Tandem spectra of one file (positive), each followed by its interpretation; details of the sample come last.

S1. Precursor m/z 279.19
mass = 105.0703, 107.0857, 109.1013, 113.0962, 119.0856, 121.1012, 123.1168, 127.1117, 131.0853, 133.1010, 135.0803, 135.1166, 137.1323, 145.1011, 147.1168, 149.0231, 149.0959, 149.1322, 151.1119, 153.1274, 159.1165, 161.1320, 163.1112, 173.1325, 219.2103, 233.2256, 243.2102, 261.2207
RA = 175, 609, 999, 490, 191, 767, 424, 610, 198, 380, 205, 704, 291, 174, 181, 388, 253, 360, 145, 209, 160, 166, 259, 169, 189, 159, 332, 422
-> By mass alone: 173.1325 C13H17+, 161.1320 C12H17+, 159.1165 C12H15+, 149.1322 C11H17+, 147.1168 C11H15+, 145.1011 C11H13+, 137.1323 C10H17+, 135.1166 C10H15+, 133.1010 C10H13+, 131.0853 C10H11+, 123.1168 C9H15+, 119.0856 C9H11+, 113.0962 C7H13O+, 109.1013 C8H13+, 107.0857 C8H11+, 105.0703 C8H9+. Retention time: 4.4 min.

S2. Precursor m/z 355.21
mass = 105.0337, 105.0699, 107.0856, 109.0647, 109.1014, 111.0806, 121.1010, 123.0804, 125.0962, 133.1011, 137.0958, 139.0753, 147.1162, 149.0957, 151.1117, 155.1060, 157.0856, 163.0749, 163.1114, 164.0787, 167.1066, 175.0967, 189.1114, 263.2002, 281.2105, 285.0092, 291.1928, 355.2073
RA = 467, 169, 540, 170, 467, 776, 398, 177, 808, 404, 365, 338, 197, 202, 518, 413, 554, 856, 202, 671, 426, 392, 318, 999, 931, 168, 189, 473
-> By mass alone: 147.1162 C11H15+, 133.1011 C10H13+, 125.0962 C8H13O+, 111.0806 C7H11O+, 109.1014 C8H13+, 107.0856 C8H11+, 105.0699 C8H9+. Retention time: 4.4 min.

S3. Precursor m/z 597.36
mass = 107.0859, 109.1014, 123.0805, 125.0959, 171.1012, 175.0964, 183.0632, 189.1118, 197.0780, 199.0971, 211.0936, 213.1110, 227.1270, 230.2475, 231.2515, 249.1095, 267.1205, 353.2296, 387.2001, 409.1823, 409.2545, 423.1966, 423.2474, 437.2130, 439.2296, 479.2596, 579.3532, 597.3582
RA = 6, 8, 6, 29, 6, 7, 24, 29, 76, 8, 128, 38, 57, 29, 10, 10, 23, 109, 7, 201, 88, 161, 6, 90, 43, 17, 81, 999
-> Not annotated. Retention time: 4.4 min.

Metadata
Organisms in the study include: Homo sapiens, Felis catus
Instrument: qExactive
Extract: 70% methanol swab extract
Method: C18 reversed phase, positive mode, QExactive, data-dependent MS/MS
Data set: Fermentation Festival Samples GNPS
Repository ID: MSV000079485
